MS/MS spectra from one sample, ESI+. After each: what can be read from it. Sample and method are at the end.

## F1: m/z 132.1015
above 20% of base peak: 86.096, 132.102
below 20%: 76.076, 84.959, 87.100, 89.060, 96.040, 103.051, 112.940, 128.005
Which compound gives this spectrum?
Assigned ions: 89.060 C4H9O2+, 86.096 C5H12N+, 76.076 C3H10NO+. [M+H]+ of C6H13NO2; a weak lead is Leucine, CC(C)CC(N)C(=O)O or something close to it. Likely class: Carboxylic acids and derivatives. Observed at 0.9 min.
Structure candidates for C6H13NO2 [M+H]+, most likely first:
  Leucine, CC(C)CC(N)C(=O)O (0.59)
  Isoleucine, CCC(C)C(N)C(=O)O (0.05)
  not listed (0.36)

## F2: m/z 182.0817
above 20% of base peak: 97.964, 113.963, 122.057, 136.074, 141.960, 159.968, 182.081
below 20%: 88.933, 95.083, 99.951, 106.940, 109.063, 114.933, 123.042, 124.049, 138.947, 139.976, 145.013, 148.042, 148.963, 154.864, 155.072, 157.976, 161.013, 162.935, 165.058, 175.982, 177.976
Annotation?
Tentative composition C9H12NO3+. This scan alone may not settle the call. Some main peaks are unassigned, so the spectrum may be mixed. Observed at 0.9 min.

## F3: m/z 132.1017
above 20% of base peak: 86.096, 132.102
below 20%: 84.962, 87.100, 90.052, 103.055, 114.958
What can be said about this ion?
[M+H]+ of C6H13NO2; a weak lead is Leucine, CC(C)CC(N)C(=O)O or something close to it. Likely class: Carboxylic acids and derivatives. This scan alone may not settle the call. Observed at 0.9 min.
Structure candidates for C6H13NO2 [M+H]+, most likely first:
  Leucine, CC(C)CC(N)C(=O)O (0.56)
  Isoleucine, CCC(C)C(N)C(=O)O (0.05)
  not listed (0.39)

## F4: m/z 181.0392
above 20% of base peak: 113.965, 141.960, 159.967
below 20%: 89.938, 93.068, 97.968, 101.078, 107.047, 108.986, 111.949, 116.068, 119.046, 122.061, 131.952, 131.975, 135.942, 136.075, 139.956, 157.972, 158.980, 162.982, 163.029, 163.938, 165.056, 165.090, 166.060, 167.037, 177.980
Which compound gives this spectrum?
Reads as inorganic or metal-containing ion. Observed at 0.9 min.

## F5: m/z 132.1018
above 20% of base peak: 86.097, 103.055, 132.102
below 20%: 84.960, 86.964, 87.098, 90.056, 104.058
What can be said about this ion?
[M+H]+ of C6H13NO2; a weak lead is Leucine, CC(C)CC(N)C(=O)O or something close to it. Likely class: Carboxylic acids and derivatives. Observed at 0.9 min.
Structure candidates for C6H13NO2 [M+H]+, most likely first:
  Leucine, CC(C)CC(N)C(=O)O (0.60)
  Isoleucine, CCC(C)C(N)C(=O)O (0.05)
  not listed (0.35)

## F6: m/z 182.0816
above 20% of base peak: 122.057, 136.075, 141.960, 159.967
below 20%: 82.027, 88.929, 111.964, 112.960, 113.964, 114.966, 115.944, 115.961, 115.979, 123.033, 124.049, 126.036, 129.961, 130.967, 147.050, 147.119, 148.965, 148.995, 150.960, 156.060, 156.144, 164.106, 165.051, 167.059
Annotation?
Tentative composition C9H12NO3+. This scan alone may not settle the call. Some main peaks are unassigned, so the spectrum may be mixed. Observed at 0.9 min.

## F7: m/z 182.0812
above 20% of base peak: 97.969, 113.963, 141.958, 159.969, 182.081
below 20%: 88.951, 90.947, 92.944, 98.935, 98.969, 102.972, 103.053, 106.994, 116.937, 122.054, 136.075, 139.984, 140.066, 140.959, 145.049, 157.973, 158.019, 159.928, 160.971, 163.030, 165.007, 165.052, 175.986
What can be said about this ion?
Tentative composition C9H12NO3+. Some main peaks are unassigned, so the spectrum may be mixed. Observed at 0.9 min.

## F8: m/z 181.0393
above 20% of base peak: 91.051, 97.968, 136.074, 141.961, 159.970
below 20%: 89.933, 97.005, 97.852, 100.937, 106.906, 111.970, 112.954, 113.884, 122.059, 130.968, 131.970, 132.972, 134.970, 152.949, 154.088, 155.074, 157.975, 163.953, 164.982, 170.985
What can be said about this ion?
Reads as inorganic or metal-containing ion. Observed at 1.0 min.

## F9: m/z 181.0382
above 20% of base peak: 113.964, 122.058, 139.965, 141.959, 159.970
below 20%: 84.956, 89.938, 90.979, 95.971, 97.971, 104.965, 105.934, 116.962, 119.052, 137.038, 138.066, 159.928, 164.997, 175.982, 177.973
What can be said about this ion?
Reads as inorganic or metal-containing ion. Observed at 1.0 min.

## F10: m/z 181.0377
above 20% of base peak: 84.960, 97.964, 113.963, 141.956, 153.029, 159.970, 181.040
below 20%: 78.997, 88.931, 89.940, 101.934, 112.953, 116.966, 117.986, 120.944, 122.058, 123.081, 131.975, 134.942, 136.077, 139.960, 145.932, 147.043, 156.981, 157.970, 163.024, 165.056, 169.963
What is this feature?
Reads as inorganic or metal-containing ion. Observed at 1.0 min.

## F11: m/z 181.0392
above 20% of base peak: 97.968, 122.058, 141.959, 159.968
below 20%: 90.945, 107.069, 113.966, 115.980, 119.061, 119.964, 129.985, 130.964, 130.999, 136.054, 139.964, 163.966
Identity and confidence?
Reads as inorganic or metal-containing ion. Observed at 1.1 min.

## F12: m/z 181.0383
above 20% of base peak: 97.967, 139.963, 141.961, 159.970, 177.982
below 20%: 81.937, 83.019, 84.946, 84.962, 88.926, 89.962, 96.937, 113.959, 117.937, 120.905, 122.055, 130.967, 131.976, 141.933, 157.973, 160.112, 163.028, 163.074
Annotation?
Reads as inorganic or metal-containing ion. Observed at 1.1 min.

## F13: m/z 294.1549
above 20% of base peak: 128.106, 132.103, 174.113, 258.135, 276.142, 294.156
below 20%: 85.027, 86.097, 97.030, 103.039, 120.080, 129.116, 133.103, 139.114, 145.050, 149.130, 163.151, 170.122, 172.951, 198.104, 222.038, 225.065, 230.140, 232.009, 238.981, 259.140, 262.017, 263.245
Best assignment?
Ion formula C12H24NO7+; adduct and structure open. This scan alone may not settle the call. Observed at 1.1 min.

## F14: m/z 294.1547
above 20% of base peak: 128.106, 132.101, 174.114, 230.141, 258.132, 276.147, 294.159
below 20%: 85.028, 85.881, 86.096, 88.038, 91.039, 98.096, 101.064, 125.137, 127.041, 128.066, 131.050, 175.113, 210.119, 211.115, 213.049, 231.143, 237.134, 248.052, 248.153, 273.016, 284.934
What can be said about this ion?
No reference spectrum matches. No confident formula. By mass alone: 91.039 C3H7O3+, 85.028 C4H5O2+. Observed at 1.1 min.

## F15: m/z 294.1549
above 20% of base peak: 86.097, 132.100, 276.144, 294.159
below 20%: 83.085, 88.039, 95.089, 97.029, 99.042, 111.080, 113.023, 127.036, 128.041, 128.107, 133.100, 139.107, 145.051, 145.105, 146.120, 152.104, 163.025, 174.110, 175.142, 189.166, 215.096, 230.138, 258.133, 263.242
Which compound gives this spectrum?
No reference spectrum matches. No confident formula. Precursor loses H2O to 276.144, 2 H2O to 258.133, CH2O2 + H2O to 230.138. By mass alone: 86.097 C5H12N+. Observed at 1.2 min.

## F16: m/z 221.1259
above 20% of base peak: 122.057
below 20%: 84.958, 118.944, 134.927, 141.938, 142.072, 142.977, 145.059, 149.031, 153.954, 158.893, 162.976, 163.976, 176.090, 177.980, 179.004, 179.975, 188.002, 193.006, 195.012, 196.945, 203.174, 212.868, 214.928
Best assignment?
Tentative composition C10H18N2NaO2+. This spectrum alone may not be enough to confirm it. Observed at 1.2 min.

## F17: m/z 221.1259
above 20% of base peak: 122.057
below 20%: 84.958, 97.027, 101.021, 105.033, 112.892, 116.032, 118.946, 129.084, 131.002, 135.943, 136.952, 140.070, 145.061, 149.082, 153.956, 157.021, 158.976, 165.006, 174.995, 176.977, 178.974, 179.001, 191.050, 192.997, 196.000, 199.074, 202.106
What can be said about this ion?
Peaks explained: 140.070 C7H10NO2+, 122.057 C5H9NNaO+. Tentative composition C10H18N2NaO2+. Observed at 1.3 min.

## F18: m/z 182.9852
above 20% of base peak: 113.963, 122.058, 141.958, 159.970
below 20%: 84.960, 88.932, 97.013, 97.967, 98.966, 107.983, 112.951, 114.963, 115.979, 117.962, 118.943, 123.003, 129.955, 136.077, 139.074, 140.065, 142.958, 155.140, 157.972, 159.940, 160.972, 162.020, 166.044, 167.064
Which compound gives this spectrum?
Reads as inorganic or metal-containing ion. Observed at 1.3 min.

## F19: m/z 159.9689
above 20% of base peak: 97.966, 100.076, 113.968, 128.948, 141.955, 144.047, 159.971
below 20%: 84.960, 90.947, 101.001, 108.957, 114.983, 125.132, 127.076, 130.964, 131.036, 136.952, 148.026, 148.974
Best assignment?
Reads as inorganic or metal-containing ion. Observed at 1.3 min.

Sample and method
Organism: Homo sapiens
Acquired on: maXis 4G
Preparation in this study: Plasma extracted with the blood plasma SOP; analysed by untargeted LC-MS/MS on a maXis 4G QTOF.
Material: blood plasma
Clinical group: liver cirrhosis
Dataset: Nobel twin study blood plasma
Accession: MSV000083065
